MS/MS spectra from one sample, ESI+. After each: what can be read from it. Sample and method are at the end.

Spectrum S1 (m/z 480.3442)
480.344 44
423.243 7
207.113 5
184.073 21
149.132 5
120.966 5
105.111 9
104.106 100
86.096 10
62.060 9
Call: Likely the lipid LPC O-16:1 (C24H50NO6P, [M+H]+). RT 110 s.

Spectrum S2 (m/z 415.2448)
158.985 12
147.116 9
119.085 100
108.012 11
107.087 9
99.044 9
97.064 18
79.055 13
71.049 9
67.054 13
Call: By mass alone: 119.085 C9H11+, 79.055 C6H7+, 67.054 C5H7+. RT 111 s.

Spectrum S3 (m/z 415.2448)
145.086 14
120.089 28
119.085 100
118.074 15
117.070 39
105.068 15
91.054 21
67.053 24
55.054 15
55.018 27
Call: By mass alone: 119.085 C9H11+, 117.070 C9H9+, 55.018 C3H3O+. RT 111 s.

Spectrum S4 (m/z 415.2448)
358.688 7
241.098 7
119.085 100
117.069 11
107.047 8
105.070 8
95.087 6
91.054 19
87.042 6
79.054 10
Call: By mass alone: 119.085 C9H11+, 117.069 C9H9+, 91.054 C7H7+. RT 112 s.

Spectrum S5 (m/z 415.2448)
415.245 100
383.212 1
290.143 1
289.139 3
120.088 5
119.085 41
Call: By mass alone: 119.085 C9H11+. Tentative formulas, best first: C21H39N2O2S2+, score 0.19. RT 113 s.

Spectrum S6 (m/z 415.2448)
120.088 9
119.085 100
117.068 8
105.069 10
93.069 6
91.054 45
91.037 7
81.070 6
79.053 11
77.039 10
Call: By mass alone: 119.085 C9H11+, 91.054 C7H7+, 79.053 C6H7+. Tentative formulas, best first: C20H35N2O7+, score 0.09. RT 113 s.

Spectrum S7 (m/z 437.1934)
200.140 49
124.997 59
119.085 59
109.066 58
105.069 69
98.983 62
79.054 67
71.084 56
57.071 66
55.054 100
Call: Best ion formula, uncertain: C24H30NaO6+. RT 114 s.

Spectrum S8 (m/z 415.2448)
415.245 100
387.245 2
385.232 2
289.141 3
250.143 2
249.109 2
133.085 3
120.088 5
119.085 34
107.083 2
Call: Best ion formula, uncertain: C23H36NaO5+. This scan alone may not settle the call. RT 115 s.

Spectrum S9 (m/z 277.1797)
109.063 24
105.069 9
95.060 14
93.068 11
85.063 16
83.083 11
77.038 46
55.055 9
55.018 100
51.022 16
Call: Best ion formula, uncertain: C17H25O3+. RT 117 s.

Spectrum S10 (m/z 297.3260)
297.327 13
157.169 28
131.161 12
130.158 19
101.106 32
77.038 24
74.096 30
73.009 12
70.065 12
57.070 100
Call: Best ion formula, uncertain: C19H41N2+. RT 117 s.

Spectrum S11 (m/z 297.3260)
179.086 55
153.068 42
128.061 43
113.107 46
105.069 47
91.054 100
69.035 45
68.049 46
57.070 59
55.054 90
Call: By mass alone: 91.054 C7H7+, 57.070 C4H9+, 55.054 C4H7+. Tentative formulas, best first: C19H41N2+, score 0.31. RT 117 s.

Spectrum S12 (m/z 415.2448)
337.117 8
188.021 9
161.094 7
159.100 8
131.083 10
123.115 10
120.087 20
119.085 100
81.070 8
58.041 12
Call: Best ion formula, uncertain: C23H36NaO5+. This scan alone may not settle the call. RT 118 s.

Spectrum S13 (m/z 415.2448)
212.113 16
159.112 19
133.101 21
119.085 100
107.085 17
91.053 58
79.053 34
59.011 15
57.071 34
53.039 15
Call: Best ion formula, uncertain: C23H36NaO5+. This scan alone may not settle the call. RT 118 s.

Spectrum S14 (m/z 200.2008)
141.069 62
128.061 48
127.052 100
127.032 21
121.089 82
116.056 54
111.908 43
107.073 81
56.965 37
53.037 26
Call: Best ion formula, uncertain: C12H26NO+. Some main peaks are unassigned, so the spectrum may be mixed. RT 118 s.

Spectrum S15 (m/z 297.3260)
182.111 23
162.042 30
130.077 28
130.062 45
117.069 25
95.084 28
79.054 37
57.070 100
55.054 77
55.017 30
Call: By mass alone: 79.054 C6H7+, 57.070 C4H9+, 55.054 C4H7+. RT 119 s.

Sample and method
Source: Tunicata
Acquired on: 6545 Q-TOF LC/MS
Preparation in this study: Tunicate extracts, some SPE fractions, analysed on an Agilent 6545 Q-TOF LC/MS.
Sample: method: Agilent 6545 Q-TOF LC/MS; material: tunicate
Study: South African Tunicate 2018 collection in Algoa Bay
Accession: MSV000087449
